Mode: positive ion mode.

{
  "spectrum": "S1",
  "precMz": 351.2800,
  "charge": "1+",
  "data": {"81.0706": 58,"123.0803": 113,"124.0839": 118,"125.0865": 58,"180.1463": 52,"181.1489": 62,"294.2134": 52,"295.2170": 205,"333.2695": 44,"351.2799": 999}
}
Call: Tentative composition C22H37O3+. What was isolated is the M+2 isotope of that ion. tR 8.0 min.

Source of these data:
Source given for the study: environmental samples
Mass spectrometer: Q Exactive
Preparation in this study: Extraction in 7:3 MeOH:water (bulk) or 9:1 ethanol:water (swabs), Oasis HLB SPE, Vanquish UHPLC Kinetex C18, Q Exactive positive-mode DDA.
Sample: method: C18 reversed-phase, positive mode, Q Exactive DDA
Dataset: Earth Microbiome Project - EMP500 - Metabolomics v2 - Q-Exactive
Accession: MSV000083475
